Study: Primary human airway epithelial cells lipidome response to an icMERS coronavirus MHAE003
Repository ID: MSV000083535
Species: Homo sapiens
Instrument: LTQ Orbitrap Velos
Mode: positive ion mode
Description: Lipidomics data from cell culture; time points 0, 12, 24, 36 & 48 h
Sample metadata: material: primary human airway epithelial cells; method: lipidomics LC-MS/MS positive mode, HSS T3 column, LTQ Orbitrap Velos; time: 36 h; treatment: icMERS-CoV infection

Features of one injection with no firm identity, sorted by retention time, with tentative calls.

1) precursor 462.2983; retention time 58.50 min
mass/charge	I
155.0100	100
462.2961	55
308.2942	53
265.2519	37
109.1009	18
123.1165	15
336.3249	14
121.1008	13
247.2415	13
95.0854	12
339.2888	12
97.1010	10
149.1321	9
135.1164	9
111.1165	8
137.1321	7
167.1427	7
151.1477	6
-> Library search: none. No confident formula. By mass alone: 123.1165 C9H15+, 121.1008 C9H13+, 109.1009 C8H13+.

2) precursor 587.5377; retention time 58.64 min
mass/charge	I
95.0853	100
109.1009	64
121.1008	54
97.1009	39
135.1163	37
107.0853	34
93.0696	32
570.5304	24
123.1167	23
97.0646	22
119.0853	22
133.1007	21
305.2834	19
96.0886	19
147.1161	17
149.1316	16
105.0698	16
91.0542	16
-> Peaks explained: 121.1008 C9H13+, 109.1009 C8H13+, 95.0853 C7H11+. Best ion formula, uncertain: C39H71O3+. (p = 0.71)

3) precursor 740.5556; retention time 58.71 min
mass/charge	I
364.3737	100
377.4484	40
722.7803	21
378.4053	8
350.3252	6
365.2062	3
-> Best ion formula, uncertain: C42H79NO7P+. Some main peaks are unassigned, so the spectrum may be mixed.

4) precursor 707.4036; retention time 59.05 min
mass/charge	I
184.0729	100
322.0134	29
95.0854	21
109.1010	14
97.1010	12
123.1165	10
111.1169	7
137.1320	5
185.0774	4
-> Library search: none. No confident formula. By mass alone: 109.1010 C8H13+, 97.1010 C7H13+, 95.0854 C7H11+.

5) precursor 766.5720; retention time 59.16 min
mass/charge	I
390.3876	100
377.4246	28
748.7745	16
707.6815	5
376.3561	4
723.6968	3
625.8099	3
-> Best ion formula, uncertain: C44H81NO7P+.

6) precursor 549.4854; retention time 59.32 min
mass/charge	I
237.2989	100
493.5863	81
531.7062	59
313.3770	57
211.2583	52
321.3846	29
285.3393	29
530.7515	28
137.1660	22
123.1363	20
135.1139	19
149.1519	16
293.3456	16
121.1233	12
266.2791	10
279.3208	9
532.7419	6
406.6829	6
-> Composition C35H65O4+; not identified further. A better scan would help confirm this.

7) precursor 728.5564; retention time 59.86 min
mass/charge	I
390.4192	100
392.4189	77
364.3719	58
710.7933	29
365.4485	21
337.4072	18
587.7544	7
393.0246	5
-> Best ion formula, uncertain: C41H79NO7P+.

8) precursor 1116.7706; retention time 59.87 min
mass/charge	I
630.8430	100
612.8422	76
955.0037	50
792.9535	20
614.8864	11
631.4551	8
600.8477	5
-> Best ion formula, uncertain: C60H110NO17+. A better scan would help confirm this. Some main peaks are unassigned, so the spectrum may be mixed.

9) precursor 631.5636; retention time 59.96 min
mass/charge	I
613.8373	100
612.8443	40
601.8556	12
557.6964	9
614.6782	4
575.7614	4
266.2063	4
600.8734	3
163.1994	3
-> Composition C41H75O4+; not identified further. A better scan would help confirm this. Some main peaks are unassigned, so the spectrum may be mixed.

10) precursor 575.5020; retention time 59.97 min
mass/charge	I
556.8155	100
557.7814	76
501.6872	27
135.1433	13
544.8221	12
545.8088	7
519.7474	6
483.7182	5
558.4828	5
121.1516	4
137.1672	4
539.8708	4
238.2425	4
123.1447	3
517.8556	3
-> Reads as inorganic or metal-containing ion. (p = 0.65)

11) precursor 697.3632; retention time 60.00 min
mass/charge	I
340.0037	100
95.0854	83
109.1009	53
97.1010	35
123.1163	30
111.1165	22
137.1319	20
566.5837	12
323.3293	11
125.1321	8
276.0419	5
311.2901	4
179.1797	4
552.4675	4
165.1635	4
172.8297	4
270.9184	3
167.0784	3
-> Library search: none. No confident formula. By mass alone: 109.1009 C8H13+, 97.1010 C7H13+, 95.0854 C7H11+.

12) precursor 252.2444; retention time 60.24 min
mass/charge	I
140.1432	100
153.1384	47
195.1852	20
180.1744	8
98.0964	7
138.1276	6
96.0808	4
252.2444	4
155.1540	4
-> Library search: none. No confident formula. By mass alone: 153.1384 C9H17N2+, 140.1432 C9H18N+, 98.0964 C6H12N+.

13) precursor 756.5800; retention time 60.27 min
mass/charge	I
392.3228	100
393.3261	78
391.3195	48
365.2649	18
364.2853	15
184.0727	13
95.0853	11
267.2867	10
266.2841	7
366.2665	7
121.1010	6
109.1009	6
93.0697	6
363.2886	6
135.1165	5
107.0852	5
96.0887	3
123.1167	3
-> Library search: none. No confident formula. By mass alone: 121.1010 C9H13+, 109.1009 C8H13+, 95.0853 C7H11+.

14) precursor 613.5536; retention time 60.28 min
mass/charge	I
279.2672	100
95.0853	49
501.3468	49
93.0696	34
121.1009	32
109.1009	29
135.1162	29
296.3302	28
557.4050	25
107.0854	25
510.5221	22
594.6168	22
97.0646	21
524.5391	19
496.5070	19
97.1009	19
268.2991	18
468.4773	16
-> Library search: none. No confident formula. By mass alone: 121.1009 C9H13+, 95.0853 C7H11+, 93.0696 C7H9+.

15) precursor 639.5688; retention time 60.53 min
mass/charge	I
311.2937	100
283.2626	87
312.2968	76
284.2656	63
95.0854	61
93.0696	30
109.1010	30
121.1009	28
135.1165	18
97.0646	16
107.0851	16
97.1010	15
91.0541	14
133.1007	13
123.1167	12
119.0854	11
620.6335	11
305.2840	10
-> Reads as inorganic or metal-containing ion. A better scan would help confirm this. (p = 0.78)
